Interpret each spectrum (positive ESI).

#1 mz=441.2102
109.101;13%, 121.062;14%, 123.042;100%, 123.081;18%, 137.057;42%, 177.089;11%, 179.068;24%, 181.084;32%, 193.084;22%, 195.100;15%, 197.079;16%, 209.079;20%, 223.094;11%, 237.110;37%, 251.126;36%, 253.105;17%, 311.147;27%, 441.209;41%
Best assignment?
Ion C20H34NaO9+, likely [M+Na]+ of C20H34O9; structure open. (p = 0.85). Observed at 8.5 min.
Annotated peaks: 109.101 = C8H13+ | 121.062 = C6H10NaO+ | 123.042 = C5H8NaO2+ | 123.081 = C8H11O+ | 137.057 = C6H10NaO2+ | 177.089 = C9H14NaO2+ | 179.068 = C8H12NaO3+ | 181.084 = C8H14NaO3+ | 193.084 = C9H14NaO3+ | 195.100 = C9H16NaO3+ | 197.079 = C8H14NaO4+ | 209.079 = C9H14NaO4+ | 223.094 = C10H16NaO4+ | 237.110 = C11H18NaO4+ | 251.126 = C12H20NaO4+ | 253.105 = C11H18NaO5+ | 311.147 = C14H24NaO6+ | 441.209 = C20H34NaO9+ (precursor)

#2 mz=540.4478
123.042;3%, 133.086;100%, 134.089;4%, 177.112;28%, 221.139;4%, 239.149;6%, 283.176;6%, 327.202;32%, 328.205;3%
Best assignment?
[M+NH4]+ of C28H58O8; a weak lead is CCCCCCCCCCCCCCOCCOCCOCCOCCOCCOCCOCCO or something close to it. Class: Organooxygen compounds. (p = 0.51). Observed at 8.2 min.
Possible structures for C28H58O8 [M+NH4]+ (probability): 51% CCCCCCCCCCCCCCOCCOCCOCCOCCOCCOCCOCCO | 3% CCCCCCCCCCCCC(C)OCCOCCOCCOCCOCCOCCOCCO (in silico) | 46% something else
Annotated peaks: 239.149 = C10H23O6+ | 283.176 = C12H27O7+ | 327.202 = C14H31O8+

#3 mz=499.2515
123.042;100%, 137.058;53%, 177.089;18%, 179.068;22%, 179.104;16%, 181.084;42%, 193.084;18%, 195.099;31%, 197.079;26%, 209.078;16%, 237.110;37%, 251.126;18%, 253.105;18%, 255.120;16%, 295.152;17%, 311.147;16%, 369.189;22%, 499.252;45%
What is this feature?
Ranked ion formulas (unconfirmed): C23H40NaO10+ (100% of fragment height). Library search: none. Observed at 10.3 min.

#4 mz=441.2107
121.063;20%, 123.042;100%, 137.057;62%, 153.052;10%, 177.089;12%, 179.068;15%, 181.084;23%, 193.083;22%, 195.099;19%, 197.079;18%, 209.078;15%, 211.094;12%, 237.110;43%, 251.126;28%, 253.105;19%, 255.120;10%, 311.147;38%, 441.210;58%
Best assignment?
Ion C20H34NaO9+, likely [M+Na]+ of C20H34O9; structure open. (p = 0.86). Observed at 9.8 min.
Annotated peaks: 121.063 = C6H10NaO+ | 123.042 = C5H8NaO2+ | 137.057 = C6H10NaO2+ | 153.052 = C6H10NaO3+ | 177.089 = C9H14NaO2+ | 179.068 = C8H12NaO3+ | 181.084 = C8H14NaO3+ | 193.083 = C9H14NaO3+ | 195.099 = C9H16NaO3+ | 197.079 = C8H14NaO4+ | 209.078 = C9H14NaO4+ | 211.094 = C9H16NaO4+ | 237.110 = C11H18NaO4+ | 251.126 = C12H20NaO4+ | 253.105 = C11H18NaO5+ | 255.120 = C11H20NaO5+ | 311.147 = C14H24NaO6+ | 441.210 = C20H34NaO9+ (precursor)

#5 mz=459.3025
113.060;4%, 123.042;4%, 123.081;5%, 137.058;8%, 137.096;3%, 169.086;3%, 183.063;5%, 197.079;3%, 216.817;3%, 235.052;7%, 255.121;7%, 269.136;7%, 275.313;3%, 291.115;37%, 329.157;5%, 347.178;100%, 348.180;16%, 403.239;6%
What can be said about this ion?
Ion C28H44O3P+, likely [M+H]+ of C28H43O3P; structure open. Class: Benzene and substituted derivatives. (p = 0.90). Observed at 8.8 min.
Possible structures for C28H43O3P [M+H]+ (probability): 47% bis(2,4-ditert-butylphenyl) hydrogen phosphite, CC(C)(C)c1ccc(OP(O)Oc2ccc(C(C)(C)C)cc2C(C)(C)C)c(C(C)(C)C)c1 | 4% bis(3,4-ditert-butylphenyl) hydrogen phosphite, CC(C)(C)c1ccc(OP(O)Oc2ccc(C(C)(C)C)c(C(C)(C)C)c2)cc1C(C)(C)C | 4% bis(2,6-ditert-butylphenyl) hydrogen phosphite, CC(C)(C)c1cccc(C(C)(C)C)c1OP(O)Oc1c(C(C)(C)C)cccc1C(C)(C)C | 45% something else
Annotated peaks: 235.052 = C12H12O3P+ | 291.115 = C16H20O3P+ | 347.178 = C20H28O3P+ | 403.239 = C24H36O3P+

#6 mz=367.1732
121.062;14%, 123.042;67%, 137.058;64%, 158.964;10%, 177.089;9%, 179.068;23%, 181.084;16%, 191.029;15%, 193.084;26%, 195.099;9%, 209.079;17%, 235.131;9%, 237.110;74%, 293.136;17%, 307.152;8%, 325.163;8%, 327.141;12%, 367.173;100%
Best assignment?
Ion C17H28NaO7+, likely [M+Na]+ of C17H28O7; structure open. (p = 0.83). Observed at 10.7 min.
Annotated peaks: 121.062 = C6H10NaO+ | 123.042 = C5H8NaO2+ | 137.058 = C6H10NaO2+ | 177.089 = C9H14NaO2+ | 179.068 = C8H12NaO3+ | 181.084 = C8H14NaO3+ | 193.084 = C9H14NaO3+ | 195.099 = C9H16NaO3+ | 209.079 = C9H14NaO4+ | 235.131 = C12H20NaO3+ | 237.110 = C11H18NaO4+ | 293.136 = C14H22NaO5+ | 307.152 = C15H24NaO5+ | 325.163 = C15H26NaO6+ | 327.141 = C14H24NaO7+ | 367.173 = C17H28NaO7+ (precursor)

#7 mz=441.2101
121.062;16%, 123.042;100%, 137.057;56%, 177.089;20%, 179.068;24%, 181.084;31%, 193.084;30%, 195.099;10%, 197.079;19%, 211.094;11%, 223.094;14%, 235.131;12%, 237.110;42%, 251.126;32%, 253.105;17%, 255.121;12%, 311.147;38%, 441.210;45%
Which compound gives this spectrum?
Ion C20H34NaO9+, likely [M+Na]+ of C20H34O9; structure open. (p = 0.87). Observed at 10.5 min.
Annotated peaks: 121.062 = C6H10NaO+ | 123.042 = C5H8NaO2+ | 137.057 = C6H10NaO2+ | 177.089 = C9H14NaO2+ | 179.068 = C8H12NaO3+ | 181.084 = C8H14NaO3+ | 193.084 = C9H14NaO3+ | 195.099 = C9H16NaO3+ | 197.079 = C8H14NaO4+ | 211.094 = C9H16NaO4+ | 223.094 = C10H16NaO4+ | 235.131 = C12H20NaO3+ | 237.110 = C11H18NaO4+ | 251.126 = C12H20NaO4+ | 253.105 = C11H18NaO5+ | 255.121 = C11H20NaO5+ | 311.147 = C14H24NaO6+ | 441.210 = C20H34NaO9+ (precursor)

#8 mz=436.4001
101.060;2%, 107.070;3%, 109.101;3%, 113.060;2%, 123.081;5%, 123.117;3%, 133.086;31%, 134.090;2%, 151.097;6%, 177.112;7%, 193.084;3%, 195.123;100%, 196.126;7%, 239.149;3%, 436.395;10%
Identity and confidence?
[M+NH4]+ of C24H50O5; a weak lead is 2-[2-[2-(2-hexadecoxyethoxy)ethoxy]ethoxy]ethanol, CCCCCCCCCCCCCCCCOCCOCCOCCOCCO or something close to it. Class: Organooxygen compounds. (p = 0.69). Observed at 8.3 min.
Possible structures for C24H50O5 [M+NH4]+ (probability): 69% 2-[2-[2-(2-hexadecoxyethoxy)ethoxy]ethoxy]ethanol, CCCCCCCCCCCCCCCCOCCOCCOCCOCCO | 31% something else
Annotated peaks: 123.081 = C8H11O+ | 151.097 = C6H15O4+ | 195.123 = C8H19O5+

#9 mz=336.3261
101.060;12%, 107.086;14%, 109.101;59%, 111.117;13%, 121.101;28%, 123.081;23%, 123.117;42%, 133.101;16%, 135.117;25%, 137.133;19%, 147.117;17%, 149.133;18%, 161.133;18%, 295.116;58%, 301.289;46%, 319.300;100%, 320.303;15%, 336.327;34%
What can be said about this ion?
Likely the lipid FA 22:2 amide (C22H41NO, [M+H]+). (p = 0.83). Observed at 8.6 min.
Annotated peaks: 107.086 = C8H11+ | 109.101 = C8H13+ | 111.117 = C8H15+ | 121.101 = C9H13+ | 123.081 = C8H11O+ | 123.117 = C9H15+ | 133.101 = C10H13+ | 135.117 = C10H15+ | 137.133 = C10H17+ | 147.117 = C11H15+ | 149.133 = C11H17+ | 161.133 = C12H17+ | 301.289 = C22H37+ | 319.300 = C22H39O+ | 336.327 = C22H42NO+ (precursor)

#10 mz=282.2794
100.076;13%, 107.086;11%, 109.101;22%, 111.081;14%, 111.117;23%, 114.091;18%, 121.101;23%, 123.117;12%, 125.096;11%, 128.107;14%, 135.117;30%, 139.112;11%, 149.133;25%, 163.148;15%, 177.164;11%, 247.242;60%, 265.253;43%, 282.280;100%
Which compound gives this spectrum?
A weak lead: FA 18:1 amide, C18H35NO, [M+H]+. (p = 0.53). Observed at 8.3 min.
Annotated peaks: 100.076 = C5H10NO+ | 107.086 = C8H11+ | 109.101 = C8H13+ | 111.081 = C7H11O+ | 111.117 = C8H15+ | 114.091 = C6H12NO+ | 121.101 = C9H13+ | 123.117 = C9H15+ | 125.096 = C8H13O+ | 128.107 = C7H14NO+ | 135.117 = C10H15+ | 139.112 = C9H15O+ | 149.133 = C11H17+ | 247.242 = C18H31+ | 265.253 = C18H33O+ | 282.280 = C18H36NO+ (precursor)

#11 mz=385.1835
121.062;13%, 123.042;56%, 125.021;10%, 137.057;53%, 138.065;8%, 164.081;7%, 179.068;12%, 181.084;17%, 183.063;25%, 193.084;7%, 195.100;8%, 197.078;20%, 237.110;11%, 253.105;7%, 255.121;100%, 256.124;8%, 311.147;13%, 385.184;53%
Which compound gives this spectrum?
Best ion formula, uncertain: C17H30NaO8+. (p = 0.60). Observed at 10.6 min.
Annotated peaks: 121.062 = C6H10NaO+ | 123.042 = C5H8NaO2+ | 125.021 = C4H6NaO3+ | 137.057 = C6H10NaO2+ | 179.068 = C8H12NaO3+ | 181.084 = C8H14NaO3+ | 183.063 = C7H12NaO4+ | 193.084 = C9H14NaO3+ | 195.100 = C9H16NaO3+ | 197.078 = C8H14NaO4+ | 237.110 = C11H18NaO4+ | 253.105 = C11H18NaO5+ | 255.121 = C11H20NaO5+ | 311.147 = C14H24NaO6+ | 385.184 = C17H30NaO8+ (precursor)

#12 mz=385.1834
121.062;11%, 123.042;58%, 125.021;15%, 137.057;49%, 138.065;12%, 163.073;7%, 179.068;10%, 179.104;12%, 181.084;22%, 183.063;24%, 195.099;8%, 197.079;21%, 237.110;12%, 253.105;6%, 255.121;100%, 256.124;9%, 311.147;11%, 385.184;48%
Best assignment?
Best ion formula, uncertain: C17H30NaO8+. (p = 0.60). Observed at 9.2 min.
Annotated peaks: 121.062 = C6H10NaO+ | 123.042 = C5H8NaO2+ | 125.021 = C4H6NaO3+ | 137.057 = C6H10NaO2+ | 163.073 = C8H12NaO2+ | 179.068 = C8H12NaO3+ | 179.104 = C9H16NaO2+ | 181.084 = C8H14NaO3+ | 183.063 = C7H12NaO4+ | 195.099 = C9H16NaO3+ | 197.079 = C8H14NaO4+ | 237.110 = C11H18NaO4+ | 253.105 = C11H18NaO5+ | 255.121 = C11H20NaO5+ | 311.147 = C14H24NaO6+ | 385.184 = C17H30NaO8+ (precursor)

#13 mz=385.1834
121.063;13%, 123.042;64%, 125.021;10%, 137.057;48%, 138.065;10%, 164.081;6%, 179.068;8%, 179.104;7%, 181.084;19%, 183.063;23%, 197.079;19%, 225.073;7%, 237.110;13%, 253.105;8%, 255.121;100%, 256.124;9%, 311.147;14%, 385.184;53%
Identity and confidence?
Best ion formula, uncertain: C17H30NaO8+. (p = 0.60). Observed at 9.8 min.
Annotated peaks: 121.063 = C6H10NaO+ | 123.042 = C5H8NaO2+ | 125.021 = C4H6NaO3+ | 137.057 = C6H10NaO2+ | 179.068 = C8H12NaO3+ | 179.104 = C9H16NaO2+ | 181.084 = C8H14NaO3+ | 183.063 = C7H12NaO4+ | 197.079 = C8H14NaO4+ | 225.073 = C9H14NaO5+ | 237.110 = C11H18NaO4+ | 253.105 = C11H18NaO5+ | 255.121 = C11H20NaO5+ | 311.147 = C14H24NaO6+ | 385.184 = C17H30NaO8+ (precursor)

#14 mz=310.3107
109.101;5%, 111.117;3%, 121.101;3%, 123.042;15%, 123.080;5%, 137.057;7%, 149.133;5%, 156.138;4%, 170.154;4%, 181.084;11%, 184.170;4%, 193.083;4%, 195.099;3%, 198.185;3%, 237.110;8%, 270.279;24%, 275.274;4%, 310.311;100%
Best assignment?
Best ion formula, uncertain: C20H40NO+. (p = 0.82). Observed at 8.4 min.
Annotated peaks: 109.101 = C8H13+ | 111.117 = C8H15+ | 121.101 = C9H13+ | 123.080 = C8H11O+ | 149.133 = C11H17+ | 156.138 = C9H18NO+ | 170.154 = C10H20NO+ | 184.170 = C11H22NO+ | 198.185 = C12H24NO+ | 270.279 = C17H36NO+ | 275.274 = C20H35+ | 310.311 = C20H40NO+ (precursor)

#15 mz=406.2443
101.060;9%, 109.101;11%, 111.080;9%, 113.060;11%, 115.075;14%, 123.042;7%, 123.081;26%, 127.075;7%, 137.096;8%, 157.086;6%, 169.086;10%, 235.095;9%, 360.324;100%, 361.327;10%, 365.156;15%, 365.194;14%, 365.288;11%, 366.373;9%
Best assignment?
Small ions: 157.086 C8H13O3+, 137.096 C9H13O+, 127.075 C7H11O2+, 123.081 C8H11O+, 115.075 C6H11O2+, 113.060 C6H9O2+, 111.080 C7H11O+, 109.101 C8H13+, 101.060 C5H9O2+. No formula scored well. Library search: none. Observed at 8.5 min.

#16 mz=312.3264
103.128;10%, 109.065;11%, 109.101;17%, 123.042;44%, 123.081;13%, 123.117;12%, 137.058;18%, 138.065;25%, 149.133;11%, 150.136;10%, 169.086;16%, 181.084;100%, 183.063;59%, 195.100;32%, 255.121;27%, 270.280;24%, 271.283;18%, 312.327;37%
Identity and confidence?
Losses from the precursor: C3H6 to 270.280. Small ions: 109.101 C8H13+, 109.065 C7H9O+. No formula scored well. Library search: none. Observed at 8.6 min.

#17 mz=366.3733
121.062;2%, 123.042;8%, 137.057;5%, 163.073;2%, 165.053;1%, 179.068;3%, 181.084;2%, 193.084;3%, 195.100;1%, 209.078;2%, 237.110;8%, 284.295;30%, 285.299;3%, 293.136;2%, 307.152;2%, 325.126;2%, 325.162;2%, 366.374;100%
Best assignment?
Ion C24H48NO+, likely [M+H]+ of C24H47NO; structure open. (p = 0.70). Observed at 9.1 min.
Possible structures for C24H47NO [M+H]+ (probability): 35% N-cyclohexyloctadecanamide, CCCCCCCCCCCCCCCCCC(=O)NC1CCCCC1 | 65% something else
Annotated peaks: 284.295 = C18H38NO+ | 366.374 = C24H48NO+ (precursor)

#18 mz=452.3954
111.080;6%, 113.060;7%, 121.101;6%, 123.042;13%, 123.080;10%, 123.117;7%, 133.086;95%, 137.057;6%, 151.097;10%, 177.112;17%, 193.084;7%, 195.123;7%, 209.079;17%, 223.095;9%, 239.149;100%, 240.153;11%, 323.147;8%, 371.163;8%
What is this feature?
Ion C24H54NO6+, likely [M+NH4]+ of C24H50O6; structure open. Class: Organooxygen compounds. (p = 0.72). Observed at 8.3 min.
Possible structures for C24H50O6 [M+NH4]+ (probability): 30% CCCCCCCCCCCCCCOCCOCCOCCOCCOCCO | 5% CCCCCCCCCCCCC(C)OCCOCCOCCOCCOCCO (in silico) | 65% something else
Annotated peaks: 111.080 = C7H11O+ | 113.060 = C6H9O2+ | 121.101 = C9H13+ | 123.080 = C8H11O+ | 123.117 = C9H15+ | 151.097 = C6H15O4+ | 195.123 = C8H19O5+ | 239.149 = C10H23O6+

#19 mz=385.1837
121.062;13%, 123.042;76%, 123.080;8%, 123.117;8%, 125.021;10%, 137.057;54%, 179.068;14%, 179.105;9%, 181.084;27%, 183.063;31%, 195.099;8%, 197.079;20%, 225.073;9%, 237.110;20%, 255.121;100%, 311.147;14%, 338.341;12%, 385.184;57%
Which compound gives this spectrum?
Best ion formula, uncertain: C17H30NaO8+. (p = 0.60). Observed at 8.5 min.
Annotated peaks: 121.062 = C6H10NaO+ | 123.042 = C5H8NaO2+ | 123.080 = C8H11O+ | 123.117 = C9H15+ | 125.021 = C4H6NaO3+ | 137.057 = C6H10NaO2+ | 179.068 = C8H12NaO3+ | 179.105 = C9H16NaO2+ | 181.084 = C8H14NaO3+ | 183.063 = C7H12NaO4+ | 195.099 = C9H16NaO3+ | 197.079 = C8H14NaO4+ | 225.073 = C9H14NaO5+ | 237.110 = C11H18NaO4+ | 255.121 = C11H20NaO5+ | 311.147 = C14H24NaO6+ | 385.184 = C17H30NaO8+ (precursor)

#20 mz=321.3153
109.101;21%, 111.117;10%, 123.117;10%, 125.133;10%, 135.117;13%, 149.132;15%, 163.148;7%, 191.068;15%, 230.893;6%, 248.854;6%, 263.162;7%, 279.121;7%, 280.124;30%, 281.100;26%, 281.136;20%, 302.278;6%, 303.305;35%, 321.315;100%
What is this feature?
A weak lead: FA 22:1, C22H42O2, [M+H-H2O]+. Observed at 8.9 min.

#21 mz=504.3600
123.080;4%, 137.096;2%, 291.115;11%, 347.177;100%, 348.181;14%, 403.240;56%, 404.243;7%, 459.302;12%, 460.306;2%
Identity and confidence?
Losses from the precursor: C2H7N to 459.302. Ranked ion formulas (unconfirmed): C30H51NO3P+ (70% of fragment height). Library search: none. Observed at 8.8 min.

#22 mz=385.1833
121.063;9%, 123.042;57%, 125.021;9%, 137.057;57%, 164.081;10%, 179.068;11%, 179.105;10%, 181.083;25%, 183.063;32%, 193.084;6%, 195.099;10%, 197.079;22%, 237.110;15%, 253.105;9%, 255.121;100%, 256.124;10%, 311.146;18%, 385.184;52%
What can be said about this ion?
Best ion formula, uncertain: C17H30NaO8+. (p = 0.60). Observed at 10.2 min.
Annotated peaks: 121.063 = C6H10NaO+ | 123.042 = C5H8NaO2+ | 125.021 = C4H6NaO3+ | 137.057 = C6H10NaO2+ | 179.068 = C8H12NaO3+ | 179.105 = C9H16NaO2+ | 181.083 = C8H14NaO3+ | 183.063 = C7H12NaO4+ | 193.084 = C9H14NaO3+ | 195.099 = C9H16NaO3+ | 197.079 = C8H14NaO4+ | 237.110 = C11H18NaO4+ | 253.105 = C11H18NaO5+ | 255.121 = C11H20NaO5+ | 311.146 = C14H24NaO6+ | 385.184 = C17H30NaO8+ (precursor)

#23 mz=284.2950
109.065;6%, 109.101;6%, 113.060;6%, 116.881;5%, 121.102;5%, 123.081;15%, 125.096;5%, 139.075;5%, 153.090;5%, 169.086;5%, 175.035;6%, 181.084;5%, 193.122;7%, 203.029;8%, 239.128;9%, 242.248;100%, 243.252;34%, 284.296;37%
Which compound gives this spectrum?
Ion C18H38NO+, likely [M+H]+ of C18H37NO; structure open. (p = 0.74). Observed at 8.4 min.
Annotated peaks: 109.101 = C8H13+ | 121.102 = C9H13+ | 125.096 = C8H13O+ | 242.248 = C15H32NO+ | 284.296 = C18H38NO+ (precursor)

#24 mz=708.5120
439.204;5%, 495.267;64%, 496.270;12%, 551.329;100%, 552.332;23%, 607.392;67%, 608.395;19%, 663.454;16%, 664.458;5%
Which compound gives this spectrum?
Losses from the precursor: C2H7N to 663.454. Ranked ion formulas (unconfirmed): C44H71NO4P+ (68% of fragment height). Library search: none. Observed at 8.7 min.

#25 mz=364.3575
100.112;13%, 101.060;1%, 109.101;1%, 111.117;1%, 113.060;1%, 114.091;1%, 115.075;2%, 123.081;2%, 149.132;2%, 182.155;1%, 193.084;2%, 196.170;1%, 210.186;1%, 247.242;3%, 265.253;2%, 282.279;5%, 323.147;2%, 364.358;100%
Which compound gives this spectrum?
Ion C24H46NO+, likely [M+H]+ of C24H45NO; structure open. (p = 0.86). Observed at 8.8 min.
Annotated peaks: 100.112 = C6H14N+ | 109.101 = C8H13+ | 111.117 = C8H15+ | 114.091 = C6H12NO+ | 123.081 = C8H11O+ | 149.132 = C11H17+ | 182.155 = C11H20NO+ | 196.170 = C12H22NO+ | 210.186 = C13H24NO+ | 247.242 = C18H31+ | 265.253 = C18H33O+ | 282.279 = C18H36NO+ | 364.358 = C24H46NO+ (precursor)

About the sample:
Species: Collimonas sp. OK412
Mass spectrometer: Q Exactive
Study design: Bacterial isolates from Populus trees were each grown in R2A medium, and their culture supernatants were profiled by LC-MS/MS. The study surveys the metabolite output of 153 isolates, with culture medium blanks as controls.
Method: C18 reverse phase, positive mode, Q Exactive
Strain: Collimonas sp. OK412
Extract: methanol-water (1:1)
Material: culture supernatant
Medium: R2A
Data set: Populus trees 153 microbial isolates
Repository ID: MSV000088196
